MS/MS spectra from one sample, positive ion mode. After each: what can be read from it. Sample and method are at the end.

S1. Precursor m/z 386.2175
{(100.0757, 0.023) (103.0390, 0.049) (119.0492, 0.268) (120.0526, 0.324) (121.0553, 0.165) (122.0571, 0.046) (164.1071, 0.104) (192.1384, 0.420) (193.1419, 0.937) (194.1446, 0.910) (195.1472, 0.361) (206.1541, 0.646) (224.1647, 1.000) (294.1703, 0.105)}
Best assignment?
Ion formula C19H32NO7+; adduct and structure open. This scan alone may not settle the call. RT = 7.9 min

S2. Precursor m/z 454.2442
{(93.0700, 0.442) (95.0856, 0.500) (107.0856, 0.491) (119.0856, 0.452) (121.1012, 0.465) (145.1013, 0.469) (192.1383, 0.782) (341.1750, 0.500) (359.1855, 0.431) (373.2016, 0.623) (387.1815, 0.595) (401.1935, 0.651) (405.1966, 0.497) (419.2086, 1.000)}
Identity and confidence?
Ion formula C23H36NO8+; adduct and structure open. RT = 8.0 min.
Assigned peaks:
93.0700 = C7H9+
95.0856 = C7H11+
107.0856 = C8H11+
119.0856 = C9H11+
192.1383 = C12H18NO+
341.1750 = C21H25O4+
359.1855 = C21H27O5+ (C2H9NO3 lost)
373.2016 = C22H29O5+ (CH7NO3 lost)
387.1815 = C22H27O6+ (CH9NO2 lost)

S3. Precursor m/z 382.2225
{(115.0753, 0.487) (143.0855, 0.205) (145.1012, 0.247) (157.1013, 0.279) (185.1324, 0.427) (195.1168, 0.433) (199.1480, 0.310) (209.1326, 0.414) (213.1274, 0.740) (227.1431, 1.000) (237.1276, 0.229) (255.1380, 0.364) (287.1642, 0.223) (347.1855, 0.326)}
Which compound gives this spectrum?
C20H32NO6+; most likely C20H28O6 as [M+NH4]+. No structure assigned. RT = 8.0 min.
Assigned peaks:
115.0753 = C6H11O2+
143.0855 = C11H11+
157.1013 = C12H13+
185.1324 = C14H17+
195.1168 = C15H15+
199.1480 = C15H19+
209.1326 = C16H17+
237.1276 = C17H17O+
255.1380 = C17H19O2+
287.1642 = C18H23O3+ (C2H9NO3 lost)
347.1855 = C20H27O5+ (H2O + NH3 lost)

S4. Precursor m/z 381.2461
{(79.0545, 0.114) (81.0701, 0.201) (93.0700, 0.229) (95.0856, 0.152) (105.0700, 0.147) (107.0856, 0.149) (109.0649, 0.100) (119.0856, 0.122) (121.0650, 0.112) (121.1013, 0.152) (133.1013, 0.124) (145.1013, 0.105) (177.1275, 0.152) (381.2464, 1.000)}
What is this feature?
Formula candidates: C22H37O3S+ (100% of fragment height). Assuming C22H37O3S+: fragments: 177.1275 C12H17O+, 121.0650 C8H9O+, 119.0856 C9H11+, 109.0649 C7H9O+, 107.0856 C8H11+, 105.0700 C8H9+, 95.0856 C7H11+, 93.0700 C7H9+, 81.0701 C6H9+, 79.0545 C6H7+. RT = 8.1 min

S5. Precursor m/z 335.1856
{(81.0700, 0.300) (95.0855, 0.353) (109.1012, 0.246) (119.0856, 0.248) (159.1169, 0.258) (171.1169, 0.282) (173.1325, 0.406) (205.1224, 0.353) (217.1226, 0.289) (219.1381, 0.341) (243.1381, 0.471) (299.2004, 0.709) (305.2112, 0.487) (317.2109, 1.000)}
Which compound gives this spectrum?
Ion formula C19H27O5+; adduct and structure open. This scan alone may not settle the call. RT = 8.2 min.
Assigned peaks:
81.0700 = C6H9+
95.0855 = C7H11+
109.1012 = C8H13+
119.0856 = C9H11+
159.1169 = C12H15+
171.1169 = C13H15+
173.1325 = C13H17+
205.1224 = C13H17O2+
217.1226 = C14H17O2+
219.1381 = C14H19O2+
243.1381 = C16H19O2+ (C3H8O3 lost)

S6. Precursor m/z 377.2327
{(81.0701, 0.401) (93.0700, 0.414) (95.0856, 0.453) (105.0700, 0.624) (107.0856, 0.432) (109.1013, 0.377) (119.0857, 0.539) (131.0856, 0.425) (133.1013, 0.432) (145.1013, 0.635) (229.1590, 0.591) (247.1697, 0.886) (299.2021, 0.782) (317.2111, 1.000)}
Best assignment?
C22H33O5+; most likely C22H32O5 as [M+H]+. No structure assigned. RT = 8.4 min.
Assigned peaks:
81.0701 = C6H9+
93.0700 = C7H9+
95.0856 = C7H11+
105.0700 = C8H9+
107.0856 = C8H11+
109.1013 = C8H13+
119.0857 = C9H11+
131.0856 = C10H11+
229.1590 = C16H21O+
247.1697 = C16H23O2+
317.2111 = C20H29O3+ (C2H4O2 lost)

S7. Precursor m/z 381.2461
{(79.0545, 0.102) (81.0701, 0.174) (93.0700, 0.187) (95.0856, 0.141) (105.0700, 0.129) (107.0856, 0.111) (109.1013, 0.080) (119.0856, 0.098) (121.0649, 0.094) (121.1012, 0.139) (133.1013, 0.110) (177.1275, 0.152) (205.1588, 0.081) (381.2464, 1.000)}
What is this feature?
Formula candidates: C22H37O3S+ (100% of fragment height). Assuming C22H37O3S+: peaks explained: 205.1588 C14H21O+, 177.1275 C12H17O+, 121.0649 C8H9O+, 119.0856 C9H11+, 109.1013 C8H13+, 107.0856 C8H11+, 105.0700 C8H9+, 95.0856 C7H11+, 93.0700 C7H9+, 81.0701 C6H9+, 79.0545 C6H7+. RT = 8.4 min

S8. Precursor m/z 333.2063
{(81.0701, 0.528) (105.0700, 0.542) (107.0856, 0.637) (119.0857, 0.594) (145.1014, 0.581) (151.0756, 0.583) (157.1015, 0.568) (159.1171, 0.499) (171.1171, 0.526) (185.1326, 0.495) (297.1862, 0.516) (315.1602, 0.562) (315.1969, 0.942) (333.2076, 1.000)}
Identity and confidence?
Ion formula C20H29O4+; adduct and structure open. RT = 8.4 min.
Assigned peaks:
81.0701 = C6H9+
105.0700 = C8H9+
107.0856 = C8H11+
119.0857 = C9H11+
151.0756 = C9H11O2+
157.1015 = C12H13+
159.1171 = C12H15+
171.1171 = C13H15+
185.1326 = C14H17+
297.1862 = C20H25O2+ (2 H2O lost)
333.2076 = precursor

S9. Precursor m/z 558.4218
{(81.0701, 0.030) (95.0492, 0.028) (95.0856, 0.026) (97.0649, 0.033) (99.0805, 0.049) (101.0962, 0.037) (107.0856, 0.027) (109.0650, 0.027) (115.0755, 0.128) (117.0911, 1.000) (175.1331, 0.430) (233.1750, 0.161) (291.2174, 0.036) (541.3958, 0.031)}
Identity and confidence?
Tentatively PPG (9), CC(O)COC(C)COC(C)COC(C)COC(C)COC(C)COC(C)COC(C)COC(C)CO (C27H56O10, [M+NH4]+). Class: Organooxygen compounds. RT = 8.5 min.
Assigned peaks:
99.0805 = C6H11O+
115.0755 = C6H11O2+
117.0911 = C6H13O2+
175.1331 = C9H19O3+
233.1750 = C12H25O4+
Possible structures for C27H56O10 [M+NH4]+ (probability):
PPG (9), CC(O)COC(C)COC(C)COC(C)COC(C)COC(C)COC(C)COC(C)COC(C)CO, p=0.65
something else, p=0.35

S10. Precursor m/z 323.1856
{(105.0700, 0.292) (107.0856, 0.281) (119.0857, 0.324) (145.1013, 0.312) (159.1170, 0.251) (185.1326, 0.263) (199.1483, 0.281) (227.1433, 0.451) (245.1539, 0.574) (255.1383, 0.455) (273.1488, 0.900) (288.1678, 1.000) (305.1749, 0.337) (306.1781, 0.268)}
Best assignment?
C18H27O5+; most likely C18H26O5 as [M+H]+. No structure assigned. RT = 8.6 min.
Assigned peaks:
105.0700 = C8H9+
107.0856 = C8H11+
119.0857 = C9H11+
159.1170 = C12H15+
185.1326 = C14H17+
199.1483 = C15H19+
227.1433 = C16H19O+ (C2H8O4 lost)
245.1539 = C16H21O2+ (C2H6O3 lost)
255.1383 = C17H19O2+ (CH8O3 lost)
273.1488 = C17H21O3+ (CH6O2 lost)
305.1749 = C18H25O4+ (H2O lost)

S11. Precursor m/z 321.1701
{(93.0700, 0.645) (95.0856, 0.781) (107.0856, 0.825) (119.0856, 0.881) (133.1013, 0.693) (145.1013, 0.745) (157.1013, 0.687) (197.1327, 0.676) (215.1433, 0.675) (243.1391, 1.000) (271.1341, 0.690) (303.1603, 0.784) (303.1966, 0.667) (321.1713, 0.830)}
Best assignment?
C18H25O5+; most likely C18H24O5 as [M+H]+. No structure assigned. RT = 8.6 min.
Assigned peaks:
93.0700 = C7H9+
95.0856 = C7H11+
107.0856 = C8H11+
119.0856 = C9H11+
157.1013 = C12H13+
197.1327 = C15H17+
215.1433 = C15H19O+
243.1391 = C16H19O2+ (C2H6O3 lost)
271.1341 = C17H19O3+ (CH6O2 lost)
303.1603 = C18H23O4+ (H2O lost)
321.1713 = precursor

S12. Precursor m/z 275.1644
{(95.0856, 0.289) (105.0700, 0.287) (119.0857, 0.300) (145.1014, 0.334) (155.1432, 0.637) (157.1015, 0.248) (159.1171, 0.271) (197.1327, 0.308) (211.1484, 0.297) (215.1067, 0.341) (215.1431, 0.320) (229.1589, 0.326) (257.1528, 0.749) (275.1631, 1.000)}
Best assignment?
Ion formula C17H23O3+; adduct and structure open. RT = 8.7 min.
Assigned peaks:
95.0856 = C7H11+
105.0700 = C8H9+
119.0857 = C9H11+
155.1432 = C10H19O+
157.1015 = C12H13+
159.1171 = C12H15+
197.1327 = C15H17+ (C2H6O3 lost)
211.1484 = C16H19+ (CH2O2 + H2O lost)
215.1067 = C14H15O2+ (C3H8O lost)
215.1431 = C15H19O+ (C2H4O2 lost)
229.1589 = C16H21O+ (CH2O2 lost)
275.1631 = precursor

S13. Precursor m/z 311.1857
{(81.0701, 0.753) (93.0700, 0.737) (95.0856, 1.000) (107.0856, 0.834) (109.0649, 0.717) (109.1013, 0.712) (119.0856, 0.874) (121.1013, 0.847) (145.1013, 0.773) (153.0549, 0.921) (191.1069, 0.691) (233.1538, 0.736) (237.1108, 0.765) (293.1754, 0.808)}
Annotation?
Ion formula C17H27O5+; adduct and structure open. This scan alone may not settle the call. RT = 8.8 min.
Assigned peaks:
81.0701 = C6H9+
93.0700 = C7H9+
95.0856 = C7H11+
107.0856 = C8H11+
109.0649 = C7H9O+
109.1013 = C8H13+
119.0856 = C9H11+
153.0549 = C8H9O3+
191.1069 = C12H15O2+
233.1538 = C15H21O2+ (C2H6O3 lost)
293.1754 = C17H25O4+ (H2O lost)

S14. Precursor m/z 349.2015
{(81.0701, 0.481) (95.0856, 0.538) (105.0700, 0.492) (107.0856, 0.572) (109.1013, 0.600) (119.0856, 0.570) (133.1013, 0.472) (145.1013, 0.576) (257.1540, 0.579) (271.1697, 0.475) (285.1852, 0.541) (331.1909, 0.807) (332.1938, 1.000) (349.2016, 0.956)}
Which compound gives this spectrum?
C20H29O5+; most likely C20H28O5 as [M+H]+. No structure assigned. RT = 9.1 min.
Assigned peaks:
81.0701 = C6H9+
95.0856 = C7H11+
105.0700 = C8H9+
107.0856 = C8H11+
109.1013 = C8H13+
119.0856 = C9H11+
257.1540 = C17H21O2+ (C3H8O3 lost)
271.1697 = C18H23O2+ (C2H6O3 lost)
285.1852 = C19H25O2+ (CH2O2 + H2O lost)
331.1909 = C20H27O4+ (H2O lost)
349.2016 = precursor

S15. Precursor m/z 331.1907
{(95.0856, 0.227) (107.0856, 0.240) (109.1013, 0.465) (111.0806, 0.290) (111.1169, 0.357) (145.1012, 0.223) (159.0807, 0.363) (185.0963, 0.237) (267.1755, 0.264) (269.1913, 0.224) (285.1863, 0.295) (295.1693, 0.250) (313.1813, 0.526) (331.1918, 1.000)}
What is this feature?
Ion formula C20H27O4+; adduct and structure open. RT = 9.1 min.
Assigned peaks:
95.0856 = C7H11+
107.0856 = C8H11+
109.1013 = C8H13+
111.0806 = C7H11O+
111.1169 = C8H15+
159.0807 = C11H11O+
185.0963 = C13H13O+
267.1755 = C19H23O+ (CH2O2 + H2O lost)
295.1693 = C20H23O2+ (2 H2O lost)
331.1918 = precursor

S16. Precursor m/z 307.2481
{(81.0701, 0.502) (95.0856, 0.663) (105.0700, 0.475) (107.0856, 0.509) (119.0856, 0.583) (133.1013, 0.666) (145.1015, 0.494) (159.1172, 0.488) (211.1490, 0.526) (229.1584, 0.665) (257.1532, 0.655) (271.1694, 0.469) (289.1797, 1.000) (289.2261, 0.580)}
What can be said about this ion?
Ion formula C16H35O5+; adduct and structure open. This scan alone may not settle the call. RT = 9.3 min

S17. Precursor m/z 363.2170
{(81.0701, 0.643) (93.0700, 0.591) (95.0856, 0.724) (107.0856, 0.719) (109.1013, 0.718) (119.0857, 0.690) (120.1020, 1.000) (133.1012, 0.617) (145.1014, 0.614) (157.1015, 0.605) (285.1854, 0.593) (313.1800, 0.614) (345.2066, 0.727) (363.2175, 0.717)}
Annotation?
Ion formula C21H31O5+; adduct and structure open. RT = 9.4 min.
Assigned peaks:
81.0701 = C6H9+
93.0700 = C7H9+
95.0856 = C7H11+
107.0856 = C8H11+
109.1013 = C8H13+
119.0857 = C9H11+
157.1015 = C12H13+
285.1854 = C19H25O2+ (C2H6O3 lost)
313.1800 = C20H25O3+ (CH6O2 lost)
345.2066 = C21H29O4+ (H2O lost)
363.2175 = precursor

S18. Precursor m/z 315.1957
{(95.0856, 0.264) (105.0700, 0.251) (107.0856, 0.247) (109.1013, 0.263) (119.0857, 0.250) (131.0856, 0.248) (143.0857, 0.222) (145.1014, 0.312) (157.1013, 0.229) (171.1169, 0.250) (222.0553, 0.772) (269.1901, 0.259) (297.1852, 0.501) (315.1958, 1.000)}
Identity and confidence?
Ion formula C20H27O3+; adduct and structure open. RT = 9.4 min.
Assigned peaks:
95.0856 = C7H11+
105.0700 = C8H9+
107.0856 = C8H11+
109.1013 = C8H13+
119.0857 = C9H11+
131.0856 = C10H11+
143.0857 = C11H11+
157.1013 = C12H13+
171.1169 = C13H15+
269.1901 = C19H25O+ (CH2O2 lost)
297.1852 = C20H25O2+ (H2O lost)
315.1958 = precursor

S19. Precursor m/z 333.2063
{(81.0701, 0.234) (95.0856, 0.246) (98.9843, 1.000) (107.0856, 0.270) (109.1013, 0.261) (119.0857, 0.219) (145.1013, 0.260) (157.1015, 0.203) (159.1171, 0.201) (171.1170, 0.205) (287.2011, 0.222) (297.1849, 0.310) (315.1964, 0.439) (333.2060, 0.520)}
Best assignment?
Ion formula C20H29O4+; adduct and structure open. RT = 9.5 min.
Assigned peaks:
81.0701 = C6H9+
95.0856 = C7H11+
107.0856 = C8H11+
109.1013 = C8H13+
119.0857 = C9H11+
157.1015 = C12H13+
159.1171 = C12H15+
171.1170 = C13H15+
287.2011 = C19H27O2+ (CH2O2 lost)
297.1849 = C20H25O2+ (2 H2O lost)
315.1964 = C20H27O3+ (H2O lost)
333.2060 = precursor

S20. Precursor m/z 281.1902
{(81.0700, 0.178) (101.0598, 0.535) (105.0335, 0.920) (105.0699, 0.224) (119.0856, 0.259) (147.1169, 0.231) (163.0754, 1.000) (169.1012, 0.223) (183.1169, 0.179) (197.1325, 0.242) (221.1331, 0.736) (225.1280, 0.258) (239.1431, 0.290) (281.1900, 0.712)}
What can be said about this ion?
Ion formula probably C20H25O+. RT = 9.6 min.
Assigned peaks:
81.0700 = C6H9+
105.0335 = C7H5O+
105.0699 = C8H9+
119.0856 = C9H11+
147.1169 = C11H15+
169.1012 = C13H13+
183.1169 = C14H15+ (C6H10O lost)
197.1325 = C15H17+ (C5H8O lost)
221.1331 = C17H17+ (C3H8O lost)
225.1280 = C16H17O+ (C4H8 lost)
239.1431 = C17H19O+ (C3H6 lost)
281.1900 = precursor

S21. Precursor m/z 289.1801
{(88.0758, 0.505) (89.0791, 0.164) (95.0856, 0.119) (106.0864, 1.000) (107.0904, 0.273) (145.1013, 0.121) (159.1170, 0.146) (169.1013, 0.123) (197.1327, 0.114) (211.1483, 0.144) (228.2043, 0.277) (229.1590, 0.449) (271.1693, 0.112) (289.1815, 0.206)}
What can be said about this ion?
Ion formula probably C18H25O3+. RT = 9.8 min

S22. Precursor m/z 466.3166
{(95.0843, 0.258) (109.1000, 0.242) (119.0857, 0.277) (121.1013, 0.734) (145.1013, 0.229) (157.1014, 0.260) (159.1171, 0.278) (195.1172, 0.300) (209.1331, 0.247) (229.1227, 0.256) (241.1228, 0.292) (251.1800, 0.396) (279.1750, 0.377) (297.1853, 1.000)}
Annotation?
C26H44NO6+; most likely C26H40O6 as [M+NH4]+. No structure assigned. RT = 10.2 min.
Assigned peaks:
119.0857 = C9H11+
157.1014 = C12H13+
159.1171 = C12H15+
195.1172 = C15H15+
209.1331 = C16H17+
229.1227 = C15H17O2+
241.1228 = C16H17O2+
251.1800 = C19H23+

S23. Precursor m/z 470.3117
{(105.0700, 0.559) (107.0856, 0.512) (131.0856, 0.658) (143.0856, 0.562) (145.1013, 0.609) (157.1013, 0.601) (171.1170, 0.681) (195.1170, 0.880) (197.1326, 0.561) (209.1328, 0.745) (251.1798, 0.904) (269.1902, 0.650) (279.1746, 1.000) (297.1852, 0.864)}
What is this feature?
Ion formula probably C25H44NO7+. RT = 10.2 min.
Assigned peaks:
105.0700 = C8H9+
107.0856 = C8H11+
131.0856 = C10H11+
143.0856 = C11H11+
157.1013 = C12H13+
171.1170 = C13H15+
195.1170 = C15H15+
197.1326 = C15H17+
209.1328 = C16H17+
251.1798 = C19H23+

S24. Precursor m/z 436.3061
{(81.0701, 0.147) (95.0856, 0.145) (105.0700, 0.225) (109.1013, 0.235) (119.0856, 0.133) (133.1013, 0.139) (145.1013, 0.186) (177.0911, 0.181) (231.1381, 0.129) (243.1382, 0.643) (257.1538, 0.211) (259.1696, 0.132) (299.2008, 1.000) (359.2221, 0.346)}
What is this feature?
C25H42NO5+; most likely C25H38O5 as [M+NH4]+. No structure assigned. RT = 10.3 min.
Assigned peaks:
81.0701 = C6H9+
95.0856 = C7H11+
105.0700 = C8H9+
109.1013 = C8H13+
119.0856 = C9H11+
177.0911 = C11H13O2+
231.1381 = C15H19O2+
259.1696 = C17H23O2+
359.2221 = C22H31O4+ (C3H11NO lost)

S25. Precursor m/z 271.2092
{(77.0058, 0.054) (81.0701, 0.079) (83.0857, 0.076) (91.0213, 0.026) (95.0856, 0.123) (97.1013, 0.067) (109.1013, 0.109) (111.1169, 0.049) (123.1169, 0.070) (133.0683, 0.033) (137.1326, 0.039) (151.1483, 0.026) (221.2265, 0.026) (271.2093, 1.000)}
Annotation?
C16H31OS+; most likely C16H30OS as [M+H]+. No structure assigned. RT = 10.5 min.
Assigned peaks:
77.0058 = C2H5OS+
81.0701 = C6H9+
83.0857 = C6H11+
91.0213 = C3H7OS+
95.0856 = C7H11+
97.1013 = C7H13+
109.1013 = C8H13+
111.1169 = C8H15+
123.1169 = C9H15+
133.0683 = C6H13OS+
137.1326 = C10H17+
151.1483 = C11H19+
221.2265 = C16H29+ (H2OS lost)
271.2093 = precursor

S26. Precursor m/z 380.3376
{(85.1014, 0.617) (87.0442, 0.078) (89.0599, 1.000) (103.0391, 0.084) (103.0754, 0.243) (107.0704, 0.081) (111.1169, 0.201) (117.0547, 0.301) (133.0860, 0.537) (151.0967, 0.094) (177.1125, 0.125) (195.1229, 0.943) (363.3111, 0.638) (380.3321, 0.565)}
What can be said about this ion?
Mass differences fit NH3 to 363.3111. Low-mass fragments fit 151.0967 C6H15O4+, 117.0547 C5H9O3+, 111.1169 C8H15+, 107.0704 C4H11O3+, 103.0754 C5H11O2+, 103.0391 C4H7O3+, 89.0599 C4H9O2+, 87.0442 C4H7O2+, 85.1014 C6H13+. Possible markers: 89.0599 (polyethylene glycol unit). RT = 10.7 min

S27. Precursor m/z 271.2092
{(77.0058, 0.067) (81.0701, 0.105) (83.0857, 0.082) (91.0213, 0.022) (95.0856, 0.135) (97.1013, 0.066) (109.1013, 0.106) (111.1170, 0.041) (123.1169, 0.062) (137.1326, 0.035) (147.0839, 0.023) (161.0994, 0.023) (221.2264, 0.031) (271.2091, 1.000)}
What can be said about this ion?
C16H31OS+; most likely C16H30OS as [M+H]+. No structure assigned. RT = 10.7 min.
Assigned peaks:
77.0058 = C2H5OS+
81.0701 = C6H9+
83.0857 = C6H11+
91.0213 = C3H7OS+
95.0856 = C7H11+
97.1013 = C7H13+
109.1013 = C8H13+
111.1170 = C8H15+
123.1169 = C9H15+
137.1326 = C10H17+
147.0839 = C7H15OS+
161.0994 = C8H17OS+
221.2264 = C16H29+ (H2OS lost)
271.2091 = precursor

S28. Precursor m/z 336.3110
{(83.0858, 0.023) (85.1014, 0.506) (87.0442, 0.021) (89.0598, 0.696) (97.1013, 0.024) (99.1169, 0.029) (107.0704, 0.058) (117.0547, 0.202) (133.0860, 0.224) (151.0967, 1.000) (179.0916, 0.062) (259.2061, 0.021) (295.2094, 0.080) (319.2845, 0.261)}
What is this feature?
Likely Triethylene Glycol Monododecyl Ether, CCCCCCCCCCCCOCCOCCOCCO or a close isomer (C18H38O4, [M+NH4]+). Class: Organooxygen compounds. RT = 10.7 min.
Assigned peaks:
85.1014 = C6H13+
107.0704 = C4H11O3+
117.0547 = C5H9O3+
151.0967 = C6H15O4+
319.2845 = C18H39O4+ (NH3 lost)
Possible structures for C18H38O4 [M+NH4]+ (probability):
Triethylene Glycol Monododecyl Ether, CCCCCCCCCCCCOCCOCCOCCO, p=0.72
2-[2-[2-(10-methylundecoxy)ethoxy]ethoxy]ethanol, CC(C)CCCCCCCCCOCCOCCOCCO, p=0.06
2-[2-[2-(3-methylundecoxy)ethoxy]ethoxy]ethanol, CCCCCCCCC(C)CCOCCOCCOCCO, p=0.05
2-[2-[2-(9-methylundecoxy)ethoxy]ethoxy]ethanol, CCC(C)CCCCCCCCOCCOCCOCCO, p=0.04
2-[2-[2-(5-methylundecoxy)ethoxy]ethoxy]ethanol, CCCCCCC(C)CCCCOCCOCCOCCO, p=0.03
something else, p=0.10

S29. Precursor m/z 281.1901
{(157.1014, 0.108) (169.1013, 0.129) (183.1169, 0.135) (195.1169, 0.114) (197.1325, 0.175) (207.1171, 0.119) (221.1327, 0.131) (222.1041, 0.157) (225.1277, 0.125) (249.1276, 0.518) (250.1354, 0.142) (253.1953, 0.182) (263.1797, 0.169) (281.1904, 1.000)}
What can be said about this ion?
Ion formula C20H25O+; adduct and structure open. RT = 10.8 min.
Assigned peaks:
157.1014 = C12H13+
169.1013 = C13H13+
183.1169 = C14H15+ (C6H10O lost)
195.1169 = C15H15+ (C5H10O lost)
197.1325 = C15H17+ (C5H8O lost)
207.1171 = C16H15+ (C4H10O lost)
221.1327 = C17H17+ (C3H8O lost)
225.1277 = C16H17O+ (C4H8 lost)
253.1953 = C19H25+ (CO lost)
263.1797 = C20H23+ (H2O lost)
281.1904 = precursor

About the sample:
Source given for the study: environmental samples
Acquired on: Q Exactive
Study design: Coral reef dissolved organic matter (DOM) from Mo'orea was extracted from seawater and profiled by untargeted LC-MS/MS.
Method: Q Exactive LC-MS/MS, PPL extract
Setting: coral reef, Mo'orea
Material: seawater DOM (PPL extract)
Data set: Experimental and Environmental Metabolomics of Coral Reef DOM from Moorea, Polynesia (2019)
